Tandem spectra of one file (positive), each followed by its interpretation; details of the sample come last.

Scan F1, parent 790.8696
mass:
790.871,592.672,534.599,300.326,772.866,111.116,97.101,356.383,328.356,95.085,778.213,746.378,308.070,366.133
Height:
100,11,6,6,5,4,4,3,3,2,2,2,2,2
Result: Small ions: 111.116 C8H15+, 97.101 C7H13+, 95.085 C7H11+. No formula scored well. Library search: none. Eluted at 74.6 min.

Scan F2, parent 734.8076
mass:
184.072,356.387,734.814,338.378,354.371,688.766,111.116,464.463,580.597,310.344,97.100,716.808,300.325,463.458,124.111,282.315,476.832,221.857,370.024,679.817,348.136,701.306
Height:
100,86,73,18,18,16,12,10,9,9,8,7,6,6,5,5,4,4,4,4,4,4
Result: Precursor loses C2H6O to 688.766. Small ions: 124.111 C8H14N+, 111.116 C8H15+. No formula scored well. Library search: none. Eluted at 73.9 min.

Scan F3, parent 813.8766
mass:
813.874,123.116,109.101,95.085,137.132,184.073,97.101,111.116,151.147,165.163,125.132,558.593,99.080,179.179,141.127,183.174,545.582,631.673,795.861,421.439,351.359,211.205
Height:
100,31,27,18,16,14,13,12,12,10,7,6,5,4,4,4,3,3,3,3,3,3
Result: Small ions: 165.163 C12H21+, 151.147 C11H19+, 141.127 C9H17O+, 137.132 C10H17+, 125.132 C9H17+, 123.116 C9H15+, 111.116 C8H15+, 109.101 C8H13+, 99.080 C6H11O+, 97.101 C7H13+, 95.085 C7H11+. No formula scored well. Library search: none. Eluted at 74.6 min.

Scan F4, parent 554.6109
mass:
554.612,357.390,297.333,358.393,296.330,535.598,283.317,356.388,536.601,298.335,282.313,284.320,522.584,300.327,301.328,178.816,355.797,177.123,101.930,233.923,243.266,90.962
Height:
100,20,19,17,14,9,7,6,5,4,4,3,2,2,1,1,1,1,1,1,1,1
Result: Precursor loses H2O to 536.601, CH4O to 522.584. No formula scored well. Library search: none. Eluted at 74.0 min.

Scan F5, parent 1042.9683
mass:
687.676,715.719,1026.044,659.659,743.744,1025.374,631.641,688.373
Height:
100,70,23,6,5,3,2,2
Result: Tentative composition C67H128NO6+. This scan alone may not settle the call. Eluted at 74.9 min.

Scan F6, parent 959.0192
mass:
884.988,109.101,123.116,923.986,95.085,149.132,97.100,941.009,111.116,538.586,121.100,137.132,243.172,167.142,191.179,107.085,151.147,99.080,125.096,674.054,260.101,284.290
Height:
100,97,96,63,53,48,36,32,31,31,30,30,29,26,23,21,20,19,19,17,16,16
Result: Precursor loses H2O to 941.009, H2O + NH3 to 923.986. Small ions: 151.147 C11H19+, 149.132 C11H17+, 137.132 C10H17+, 125.096 C8H13O+, 123.116 C9H15+, 121.100 C9H13+, 111.116 C8H15+, 109.101 C8H13+, 107.085 C8H11+, 99.080 C6H11O+, 97.100 C7H13+, 95.085 C7H11+. No formula scored well. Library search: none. Eluted at 75.0 min.

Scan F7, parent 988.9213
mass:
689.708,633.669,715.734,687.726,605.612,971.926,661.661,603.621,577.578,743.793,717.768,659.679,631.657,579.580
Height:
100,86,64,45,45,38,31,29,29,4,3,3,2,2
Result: Tentative composition C63H122NO6+. Eluted at 74.4 min.

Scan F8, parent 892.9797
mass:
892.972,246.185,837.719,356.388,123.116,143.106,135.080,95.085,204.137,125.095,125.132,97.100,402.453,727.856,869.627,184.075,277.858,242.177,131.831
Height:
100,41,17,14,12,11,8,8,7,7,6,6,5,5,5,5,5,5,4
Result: Small ions: 143.106 C8H15O2+, 135.080 C9H11O+, 125.132 C9H17+, 123.116 C9H15+, 97.100 C7H13+, 95.085 C7H11+. No formula scored well. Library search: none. Eluted at 73.9 min.

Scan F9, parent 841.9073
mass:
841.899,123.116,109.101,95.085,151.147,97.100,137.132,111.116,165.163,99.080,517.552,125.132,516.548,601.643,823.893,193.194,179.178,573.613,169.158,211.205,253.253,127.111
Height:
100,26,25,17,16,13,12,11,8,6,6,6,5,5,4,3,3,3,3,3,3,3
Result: Small ions: 165.163 C12H21+, 151.147 C11H19+, 137.132 C10H17+, 127.111 C8H15O+, 125.132 C9H17+, 123.116 C9H15+, 111.116 C8H15+, 109.101 C8H13+, 99.080 C6H11O+, 97.100 C7H13+, 95.085 C7H11+. No formula scored well. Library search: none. Eluted at 75.1 min.

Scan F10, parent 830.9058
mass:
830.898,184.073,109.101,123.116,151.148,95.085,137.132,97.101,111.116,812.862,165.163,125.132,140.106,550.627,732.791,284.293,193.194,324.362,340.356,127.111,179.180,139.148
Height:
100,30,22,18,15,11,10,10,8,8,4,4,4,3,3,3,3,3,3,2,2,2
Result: Small ions: 165.163 C12H21+, 151.148 C11H19+, 140.106 C8H14NO+, 139.148 C10H19+, 137.132 C10H17+, 127.111 C8H15O+, 125.132 C9H17+, 123.116 C9H15+, 111.116 C8H15+, 109.101 C8H13+, 97.101 C7H13+, 95.085 C7H11+. No formula scored well. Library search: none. Eluted at 74.3 min.

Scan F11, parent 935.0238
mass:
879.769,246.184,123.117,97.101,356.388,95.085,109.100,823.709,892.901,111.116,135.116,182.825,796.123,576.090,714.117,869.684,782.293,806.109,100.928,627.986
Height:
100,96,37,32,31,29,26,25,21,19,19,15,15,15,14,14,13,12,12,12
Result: Small ions: 135.116 C10H15+, 123.117 C9H15+, 111.116 C8H15+, 97.101 C7H13+, 95.085 C7H11+. No formula scored well. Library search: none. Eluted at 74.5 min.

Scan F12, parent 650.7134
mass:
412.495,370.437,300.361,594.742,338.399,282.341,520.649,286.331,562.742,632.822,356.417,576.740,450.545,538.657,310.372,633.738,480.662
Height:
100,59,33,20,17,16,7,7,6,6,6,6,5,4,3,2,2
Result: The ion is C44H92NO+. This scan alone may not settle the call. Much of the strong signal is not assigned to this ion. Eluted at 75.3 min.

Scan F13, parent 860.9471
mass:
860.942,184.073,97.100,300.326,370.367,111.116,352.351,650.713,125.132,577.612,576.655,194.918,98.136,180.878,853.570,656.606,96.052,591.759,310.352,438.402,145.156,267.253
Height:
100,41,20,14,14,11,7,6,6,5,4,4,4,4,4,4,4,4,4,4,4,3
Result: Small ions: 125.132 C9H17+, 111.116 C8H15+, 97.100 C7H13+. No formula scored well. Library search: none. Eluted at 74.7 min.

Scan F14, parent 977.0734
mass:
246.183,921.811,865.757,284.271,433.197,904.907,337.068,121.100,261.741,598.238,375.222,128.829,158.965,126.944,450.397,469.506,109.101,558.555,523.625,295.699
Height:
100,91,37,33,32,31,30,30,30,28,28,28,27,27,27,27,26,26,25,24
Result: Small ions: 121.100 C9H13+, 109.101 C8H13+. No formula scored well. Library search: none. Eluted at 74.9 min.

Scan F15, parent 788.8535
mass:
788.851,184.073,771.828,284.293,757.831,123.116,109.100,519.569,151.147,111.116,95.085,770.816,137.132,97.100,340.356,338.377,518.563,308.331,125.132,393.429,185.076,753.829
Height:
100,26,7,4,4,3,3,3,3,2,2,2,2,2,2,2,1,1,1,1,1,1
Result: Precursor loses NH3 to 771.828. Small ions: 151.147 C11H19+, 137.132 C10H17+, 123.116 C9H15+, 111.116 C8H15+, 109.100 C8H13+, 97.100 C7H13+, 95.085 C7H11+. No formula scored well. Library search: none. Eluted at 74.1 min.

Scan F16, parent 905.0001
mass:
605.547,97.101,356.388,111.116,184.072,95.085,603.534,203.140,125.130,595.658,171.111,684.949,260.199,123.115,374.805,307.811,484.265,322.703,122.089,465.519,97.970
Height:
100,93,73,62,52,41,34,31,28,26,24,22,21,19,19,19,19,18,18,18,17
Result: Small ions: 111.116 C8H15+, 97.101 C7H13+, 95.085 C7H11+. No formula scored well. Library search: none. Eluted at 75.4 min.

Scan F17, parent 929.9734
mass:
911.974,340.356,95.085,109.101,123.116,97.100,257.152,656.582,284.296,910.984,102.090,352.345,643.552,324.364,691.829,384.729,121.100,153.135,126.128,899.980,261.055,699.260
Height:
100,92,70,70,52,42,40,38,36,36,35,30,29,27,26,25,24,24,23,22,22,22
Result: Small ions: 126.128 C8H16N+, 123.116 C9H15+, 121.100 C9H13+, 109.101 C8H13+, 97.100 C7H13+, 95.085 C7H11+. No formula scored well. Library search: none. Eluted at 74.3 min.

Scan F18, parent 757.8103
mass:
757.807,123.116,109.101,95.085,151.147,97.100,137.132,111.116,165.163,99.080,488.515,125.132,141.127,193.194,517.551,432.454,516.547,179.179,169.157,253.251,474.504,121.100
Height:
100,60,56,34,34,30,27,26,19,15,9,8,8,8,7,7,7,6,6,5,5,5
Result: Ranked ion formulas (unconfirmed): C53H105O+ (score 0.67, explains 77%). Top candidate: [M+H]+ of C53H104O. Under C53H105O+: peaks explained: 253.251 C17H33O+, 193.194 C14H25+, 179.179 C13H23+, 169.157 C11H21O+, 165.163 C12H21+, 151.147 C11H19+, 141.127 C9H17O+, 137.132 C10H17+, 125.132 C9H17+, 123.116 C9H15+, 121.100 C9H13+, 111.116 C8H15+, 109.101 C8H13+, 99.080 C6H11O+, 97.100 C7H13+, 95.085 C7H11+. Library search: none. Eluted at 73.8 min.

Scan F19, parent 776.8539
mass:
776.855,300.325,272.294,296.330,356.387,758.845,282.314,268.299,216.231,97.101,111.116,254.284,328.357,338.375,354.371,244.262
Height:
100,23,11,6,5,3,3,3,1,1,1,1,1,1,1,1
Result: Precursor loses H2O to 758.845. Small ions: 97.101 C7H13+. No formula scored well. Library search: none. Eluted at 74.5 min.

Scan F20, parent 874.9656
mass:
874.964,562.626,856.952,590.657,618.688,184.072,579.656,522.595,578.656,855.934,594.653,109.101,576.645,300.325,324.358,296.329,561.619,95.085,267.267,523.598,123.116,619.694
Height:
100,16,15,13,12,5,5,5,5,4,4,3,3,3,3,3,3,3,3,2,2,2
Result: Small ions: 123.116 C9H15+, 109.101 C8H13+, 95.085 C7H11+. No formula scored well. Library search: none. Eluted at 75.0 min.

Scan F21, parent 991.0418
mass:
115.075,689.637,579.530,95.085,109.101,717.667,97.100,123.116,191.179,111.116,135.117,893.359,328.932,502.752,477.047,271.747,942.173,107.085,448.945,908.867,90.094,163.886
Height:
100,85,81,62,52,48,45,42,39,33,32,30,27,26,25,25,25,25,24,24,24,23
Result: Small ions: 123.116 C9H15+, 115.075 C6H11O2+, 111.116 C8H15+, 109.101 C8H13+, 107.085 C8H11+, 95.085 C7H11+. No formula scored well. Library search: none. Eluted at 74.8 min.

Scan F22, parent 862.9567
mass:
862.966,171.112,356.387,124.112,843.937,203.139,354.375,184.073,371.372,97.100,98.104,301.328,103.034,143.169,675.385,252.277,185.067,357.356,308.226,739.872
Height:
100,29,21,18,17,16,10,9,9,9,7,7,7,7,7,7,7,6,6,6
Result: Small ions: 171.112 C8H15N2O2+, 124.112 C8H14N+, 97.100 C7H13+. No formula scored well. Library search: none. Eluted at 74.8 min.

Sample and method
Source: Homo sapiens
Instrument: LTQ Orbitrap Velos
Method: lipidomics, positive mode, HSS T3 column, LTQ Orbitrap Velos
Extract: MPLEx chloroform phase (lipids)
Material: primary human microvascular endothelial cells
Time: 48 h
Treatment: icMERS-CoV infection
Project: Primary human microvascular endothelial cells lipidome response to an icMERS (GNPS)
